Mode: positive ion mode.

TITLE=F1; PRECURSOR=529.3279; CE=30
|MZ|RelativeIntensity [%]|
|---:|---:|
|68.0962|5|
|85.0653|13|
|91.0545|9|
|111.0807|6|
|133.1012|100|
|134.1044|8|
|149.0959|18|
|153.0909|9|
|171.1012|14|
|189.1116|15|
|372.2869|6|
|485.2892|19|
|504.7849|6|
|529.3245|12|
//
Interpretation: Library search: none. No confident formula. Small ions: 133.1012 C10H13+, 111.0807 C7H11O+, 91.0545 C7H7+, 85.0653 C5H9O+.

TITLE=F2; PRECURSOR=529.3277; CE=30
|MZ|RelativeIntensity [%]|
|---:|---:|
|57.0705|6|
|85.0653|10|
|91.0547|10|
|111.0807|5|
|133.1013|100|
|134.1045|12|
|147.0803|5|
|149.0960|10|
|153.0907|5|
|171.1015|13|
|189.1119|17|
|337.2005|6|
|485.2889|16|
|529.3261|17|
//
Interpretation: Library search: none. No confident formula. Small ions: 133.1013 C10H13+, 91.0547 C7H7+, 85.0653 C5H9O+, 57.0705 C4H9+.

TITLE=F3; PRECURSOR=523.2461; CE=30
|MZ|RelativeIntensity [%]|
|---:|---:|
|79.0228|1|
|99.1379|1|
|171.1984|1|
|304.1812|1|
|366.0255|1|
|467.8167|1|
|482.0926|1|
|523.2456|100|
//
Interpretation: The ion is C29H40KO6+. This ion alone may not settle the call.

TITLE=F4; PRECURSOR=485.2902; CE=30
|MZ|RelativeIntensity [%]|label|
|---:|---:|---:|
|91.0547|23|C7H7+ benzyl/tropylium|
|105.0703|5|C8H9+|
|133.1012|100|C10H13+|
|147.0804|3||
|149.0961|2||
|485.2900|1|precursor|
//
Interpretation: [M+H]+ of C29H40O6, probably CCCc1ccc(C2OC(C(O)CO)C3OC(c4ccc(CCC)cc4)OC(CCC)C3O2)cc1. (p = 0.82).
Chance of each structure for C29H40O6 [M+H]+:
- CCCc1ccc(C2OC(C(O)CO)C3OC(c4ccc(CCC)cc4)OC(CCC)C3O2)cc1: 82%
- not listed: 18%

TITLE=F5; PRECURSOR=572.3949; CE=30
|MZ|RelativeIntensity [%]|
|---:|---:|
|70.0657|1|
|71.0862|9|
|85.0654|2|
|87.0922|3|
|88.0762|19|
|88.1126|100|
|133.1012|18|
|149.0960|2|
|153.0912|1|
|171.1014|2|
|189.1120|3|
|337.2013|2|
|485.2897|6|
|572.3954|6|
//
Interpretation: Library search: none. No confident formula. Small ions: 133.1012 C10H13+, 88.1126 C5H14N+, 88.0762 C4H10NO+, 71.0862 C5H11+.

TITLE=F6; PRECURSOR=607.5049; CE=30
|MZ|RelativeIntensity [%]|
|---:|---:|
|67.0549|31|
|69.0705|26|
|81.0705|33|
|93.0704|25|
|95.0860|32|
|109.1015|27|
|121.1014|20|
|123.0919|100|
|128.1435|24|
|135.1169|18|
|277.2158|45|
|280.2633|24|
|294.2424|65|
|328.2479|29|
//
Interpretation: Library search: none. No confident formula. Small ions: 135.1169 C10H15+, 128.1435 C8H18N+, 123.0919 C7H11N2+, 121.1014 C9H13+, 109.1015 C8H13+, 95.0860 C7H11+, 93.0704 C7H9+, 81.0705 C6H9+, 69.0705 C5H9+, 67.0549 C5H7+.

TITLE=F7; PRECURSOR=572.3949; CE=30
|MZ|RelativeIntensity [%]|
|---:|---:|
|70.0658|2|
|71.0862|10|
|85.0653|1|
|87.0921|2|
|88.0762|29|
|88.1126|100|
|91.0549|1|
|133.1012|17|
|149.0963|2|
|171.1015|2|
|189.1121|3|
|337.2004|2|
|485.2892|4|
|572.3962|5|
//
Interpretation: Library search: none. No confident formula. Small ions: 133.1012 C10H13+, 88.1126 C5H14N+, 88.0762 C4H10NO+, 71.0862 C5H11+.

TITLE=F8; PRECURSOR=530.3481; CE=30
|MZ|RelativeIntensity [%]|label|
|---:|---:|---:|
|57.0706|5|C4H9+|
|69.0342|4||
|85.0654|10|C5H9O+|
|91.0548|9|C7H7+|
|111.0808|7|C7H11O+|
|127.0756|6|C7H11O2+|
|133.1013|100|C10H13+|
|149.0962|23|C10H13O+|
|153.0911|7|C9H13O2+|
|171.1016|14|C9H15O3+|
|189.1123|20|C9H17O4+|
|337.2009|10||
|485.2898|25||
|530.3481|7|precursor|
//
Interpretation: Ion C31H48NO6+, likely [M+NH4]+ of C31H44O6; structure open. Class: Benzene and substituted derivatives. (p = 0.90).

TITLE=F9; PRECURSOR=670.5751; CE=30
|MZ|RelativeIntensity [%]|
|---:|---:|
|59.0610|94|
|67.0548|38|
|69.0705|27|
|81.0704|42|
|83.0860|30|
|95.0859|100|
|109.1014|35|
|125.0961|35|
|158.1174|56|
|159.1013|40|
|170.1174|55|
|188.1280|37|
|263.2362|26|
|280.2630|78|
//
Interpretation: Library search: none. No confident formula. Small ions: 125.0961 C8H13O+, 109.1014 C8H13+, 95.0859 C7H11+, 83.0860 C6H11+, 81.0704 C6H9+, 69.0705 C5H9+, 67.0548 C5H7+, 59.0610 C2H7N2+.

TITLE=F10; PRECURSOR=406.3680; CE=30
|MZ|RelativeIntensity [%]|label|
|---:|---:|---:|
|57.0706|21|C4H9+|
|67.0549|9|C5H7+|
|69.0705|8|C5H9+|
|81.0704|10|C6H9+|
|95.0859|8|C7H11+|
|109.1015|10|C8H13+|
|127.1119|6|C8H15O+|
|193.1586|6|C13H21O+|
|198.1488|8|C11H20NO2+|
|263.2366|6||
|277.2163|8|C18H29O2+|
|294.2423|8||
|389.3411|46||
|406.3677|100|precursor|
//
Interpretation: Tentative composition C26H48NO2+. (p = 0.89).

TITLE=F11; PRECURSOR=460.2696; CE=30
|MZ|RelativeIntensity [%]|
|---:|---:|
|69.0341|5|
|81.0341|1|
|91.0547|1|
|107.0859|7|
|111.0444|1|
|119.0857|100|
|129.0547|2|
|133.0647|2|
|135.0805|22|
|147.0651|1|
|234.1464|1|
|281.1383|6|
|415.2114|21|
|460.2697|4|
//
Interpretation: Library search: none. No confident formula. Small ions: 135.0805 C9H11O+, 119.0857 C9H11+, 107.0859 C8H11+.

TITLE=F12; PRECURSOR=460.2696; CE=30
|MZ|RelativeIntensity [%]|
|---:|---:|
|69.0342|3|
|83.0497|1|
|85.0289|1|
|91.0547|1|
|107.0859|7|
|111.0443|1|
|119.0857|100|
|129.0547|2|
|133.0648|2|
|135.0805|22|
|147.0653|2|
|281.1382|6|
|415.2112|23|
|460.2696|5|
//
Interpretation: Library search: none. No confident formula. Small ions: 135.0805 C9H11O+, 119.0857 C9H11+, 107.0859 C8H11+.

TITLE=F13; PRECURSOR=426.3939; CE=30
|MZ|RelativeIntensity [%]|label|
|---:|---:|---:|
|57.0705|8|C4H9+|
|67.0548|4|C5H7+|
|69.0705|6|C5H9+|
|71.0861|6|C5H11+|
|81.0704|6|C6H9+|
|83.0860|4|C6H11+|
|93.0703|6|C7H9+|
|95.0859|13|C7H11+|
|107.0858|5|C8H11+|
|135.1168|4|C10H15+|
|170.1537|33|C10H20NO+|
|188.1643|100|C10H22NO2+|
|408.3832|8||
|426.3934|99|precursor|
//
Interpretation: Ion C26H52NO3+, likely [M+H]+ of C26H51NO3; structure open. Class: Fatty Acyls. (p = 0.77).
Chance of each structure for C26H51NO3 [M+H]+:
- CCCCCCCCCCCCCCCC(=O)NCCCCCCCCCC(=O)O (in silico): 11%
- not listed: 89%

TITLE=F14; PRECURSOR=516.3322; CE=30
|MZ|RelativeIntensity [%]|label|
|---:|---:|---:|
|57.0706|6|C4H9+|
|69.0705|4||
|85.0290|4||
|85.0654|13|C5H9O+|
|91.0548|8|C7H7+|
|111.0808|9|C7H11O+|
|127.0755|6|C7H11O2+|
|133.1013|100|C10H13+|
|149.0962|25|C10H13O+|
|153.0911|9|C9H13O2+|
|171.1017|16|C9H15O3+|
|189.1122|17|C9H17O4+|
|337.2008|9||
|485.2896|16||
//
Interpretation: Ion C30H46NO6+, likely [M+NH4]+ of C30H42O6; structure open. (p = 0.75).

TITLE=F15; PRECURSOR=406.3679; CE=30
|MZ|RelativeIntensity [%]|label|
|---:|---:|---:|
|55.0549|6|C4H7+|
|57.0706|12|C4H9+|
|67.0549|9|C5H7+|
|81.0704|8|C6H9+|
|83.0861|6|C6H11+|
|95.0860|7|C7H11+|
|97.1016|7|C7H13+|
|107.0859|11|C8H11+|
|109.1014|7|C8H13+|
|125.0962|7|C8H13O+|
|170.1175|22|C9H16NO2+|
|277.2523|8||
|389.3412|45||
|406.3678|100|precursor|
//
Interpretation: Tentative composition C26H48NO2+. (p = 0.89).

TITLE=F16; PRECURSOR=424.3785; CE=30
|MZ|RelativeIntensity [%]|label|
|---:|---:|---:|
|57.0705|23|C4H9+|
|67.0549|16|C5H7+|
|69.0704|11|C5H9+|
|81.0704|20|C6H9+|
|83.0861|11|C6H11+|
|95.0858|14|C7H11+|
|109.1014|20|C8H13+|
|133.1011|13|C10H13+|
|154.1225|21|C9H16NO+|
|168.1381|19|C10H18NO+|
|170.1173|19|C9H16NO2+|
|389.3410|41||
|406.3674|100||
|424.3745|13||
//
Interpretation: The ion is C26H50NO3+. Class: Fatty Acyls. (p = 0.99).

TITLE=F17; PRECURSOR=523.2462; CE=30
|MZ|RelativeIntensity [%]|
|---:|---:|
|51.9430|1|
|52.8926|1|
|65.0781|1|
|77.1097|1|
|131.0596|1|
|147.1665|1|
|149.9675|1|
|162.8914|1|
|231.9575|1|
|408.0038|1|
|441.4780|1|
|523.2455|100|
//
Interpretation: The ion is C29H40KO6+. This ion alone may not settle the call.

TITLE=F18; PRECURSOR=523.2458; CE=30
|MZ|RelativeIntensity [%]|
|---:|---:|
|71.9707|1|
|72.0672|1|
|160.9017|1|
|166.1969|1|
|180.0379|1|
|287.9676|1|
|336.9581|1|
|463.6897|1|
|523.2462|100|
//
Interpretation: The ion is C29H40KO6+. This ion alone may not settle the call.

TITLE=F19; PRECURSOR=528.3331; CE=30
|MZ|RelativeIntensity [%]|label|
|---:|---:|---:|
|57.0705|5|C4H9+|
|59.0610|15||
|69.0705|4|C5H9+|
|85.0656|9|C5H9O+|
|91.0548|11|C7H7+|
|111.0808|7|C7H11O+|
|133.1013|100|C10H13+|
|149.0962|18|C10H13O+|
|153.0909|7|C9H13O2+|
|171.1013|10|C9H15O3+|
|189.1122|16|C9H17O4+|
|207.9596|4||
|337.2004|6||
|485.2905|12|C29H41O6+ (C2H5N lost)|
//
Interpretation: Tentative composition C31H46NO6+. (p = 0.58).

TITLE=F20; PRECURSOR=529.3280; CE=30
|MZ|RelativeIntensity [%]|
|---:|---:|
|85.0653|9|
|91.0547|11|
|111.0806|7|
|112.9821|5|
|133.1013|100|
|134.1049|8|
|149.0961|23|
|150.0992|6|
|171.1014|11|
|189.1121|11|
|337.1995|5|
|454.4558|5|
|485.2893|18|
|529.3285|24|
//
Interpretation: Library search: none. No confident formula. Small ions: 149.0961 C10H13O+, 133.1013 C10H13+, 111.0806 C7H11O+, 91.0547 C7H7+, 85.0653 C5H9O+.

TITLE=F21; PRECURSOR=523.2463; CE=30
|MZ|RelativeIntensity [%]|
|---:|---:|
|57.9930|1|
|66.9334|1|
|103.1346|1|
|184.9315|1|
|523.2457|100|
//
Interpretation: The ion is C29H40KO6+. This ion alone may not settle the call.

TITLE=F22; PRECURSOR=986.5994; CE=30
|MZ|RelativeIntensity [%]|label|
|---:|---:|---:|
|81.0705|4||
|85.0654|9|C5H9O+|
|91.0548|10|C7H7+ benzyl/tropylium|
|105.0702|3||
|111.0807|8|C7H11O+|
|127.0754|5|C7H11O2+|
|133.1013|100|C10H13+|
|147.0804|3||
|149.0961|25|C10H13O+|
|153.0910|9|C9H13O2+|
|171.1016|14|C9H15O3+|
|189.1121|17|C9H17O4+|
|337.2008|14||
|485.2897|53||
//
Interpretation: [2M+NH4]+ of C29H40O6, probably CCCc1ccc(C2OC(C(O)CO)C3OC(c4ccc(CCC)cc4)OC(CCC)C3O2)cc1. This ion alone may not settle the call. (p = 0.75).

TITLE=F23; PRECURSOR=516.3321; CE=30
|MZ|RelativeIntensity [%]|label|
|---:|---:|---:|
|57.0706|8|C4H9+|
|81.0704|5|C6H9+|
|85.0653|13|C5H9O+|
|91.0547|9|C7H7+|
|111.0809|9|C7H11O+|
|127.0755|7|C7H11O2+|
|133.1012|100|C10H13+|
|149.0961|30|C10H13O+|
|153.0911|8|C9H13O2+|
|171.1015|18|C9H15O3+|
|189.1120|22|C9H17O4+|
|337.2005|9||
|355.2834|4||
|485.2896|16||
//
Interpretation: Ion C30H46NO6+, likely [M+NH4]+ of C30H42O6; structure open. (p = 0.75).

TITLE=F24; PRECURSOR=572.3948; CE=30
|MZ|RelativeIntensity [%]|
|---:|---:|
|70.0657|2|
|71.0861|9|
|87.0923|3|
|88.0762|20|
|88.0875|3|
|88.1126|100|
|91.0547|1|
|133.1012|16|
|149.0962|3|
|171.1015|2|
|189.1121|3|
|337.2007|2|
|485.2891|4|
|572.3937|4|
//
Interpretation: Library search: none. No confident formula. Small ions: 133.1012 C10H13+, 88.1126 C5H14N+, 88.0762 C4H10NO+, 71.0861 C5H11+.

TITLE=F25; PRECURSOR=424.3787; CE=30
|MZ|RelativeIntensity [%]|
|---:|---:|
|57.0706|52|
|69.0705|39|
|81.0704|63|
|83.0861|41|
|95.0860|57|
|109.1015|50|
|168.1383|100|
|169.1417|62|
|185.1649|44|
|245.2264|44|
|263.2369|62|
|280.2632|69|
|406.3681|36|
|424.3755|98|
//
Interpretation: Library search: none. No confident formula. Small ions: 109.1015 C8H13+, 95.0860 C7H11+, 83.0861 C6H11+, 81.0704 C6H9+, 69.0705 C5H9+, 57.0706 C4H9+.

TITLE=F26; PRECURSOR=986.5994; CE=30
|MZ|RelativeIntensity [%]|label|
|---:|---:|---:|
|81.0705|4||
|85.0653|10|C5H9O+|
|91.0547|10|C7H7+ benzyl/tropylium|
|111.0808|6|C7H11O+|
|127.0755|4|C7H11O2+|
|133.1012|100|C10H13+|
|147.0802|3||
|149.0961|24|C10H13O+|
|153.0908|8|C9H13O2+|
|171.1015|16|C9H15O3+|
|189.1120|16|C9H17O4+|
|337.2004|12||
|351.1793|3||
|485.2894|59||
//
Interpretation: [2M+NH4]+ of C29H40O6, probably CCCc1ccc(C2OC(C(O)CO)C3OC(c4ccc(CCC)cc4)OC(CCC)C3O2)cc1. Class: Benzene and substituted derivatives. This ion alone may not settle the call. (p = 0.75).

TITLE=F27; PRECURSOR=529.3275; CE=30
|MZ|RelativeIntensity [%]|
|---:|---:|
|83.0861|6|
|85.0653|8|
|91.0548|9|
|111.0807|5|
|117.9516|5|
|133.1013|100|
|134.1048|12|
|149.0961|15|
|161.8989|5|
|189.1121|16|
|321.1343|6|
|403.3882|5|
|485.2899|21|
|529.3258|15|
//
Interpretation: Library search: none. No confident formula. Small ions: 133.1013 C10H13+, 111.0807 C7H11O+, 91.0548 C7H7+, 85.0653 C5H9O+, 83.0861 C6H11+.

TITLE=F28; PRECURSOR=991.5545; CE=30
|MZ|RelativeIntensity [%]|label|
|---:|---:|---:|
|507.2721|100|C29H40NaO6+|
//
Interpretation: [2M+Na]+ of C29H40O6, probably CCCc1ccc(C2OC(C(O)CO)C3OC(c4ccc(CCC)cc4)OC(CCC)C3O2)cc1. Class: Benzene and substituted derivatives. This ion alone may not settle the call. (p = 0.75).

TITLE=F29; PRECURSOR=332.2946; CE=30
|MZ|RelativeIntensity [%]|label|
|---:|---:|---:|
|67.0549|13|C5H7+|
|81.0705|15|C6H9+|
|93.0704|16|C7H9+|
|95.0860|15|C7H11+|
|105.0703|16|C8H9+|
|107.0859|10|C8H11+|
|109.1015|10|C8H13+|
|119.0857|12|C9H11+|
|121.1014|20|C9H13+|
|133.1013|11|C10H13+|
|135.1170|13|C10H15+|
|297.2573|11||
|315.2682|32||
|332.2945|100|precursor|
//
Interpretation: The ion is C22H38NO+. (p = 0.98).
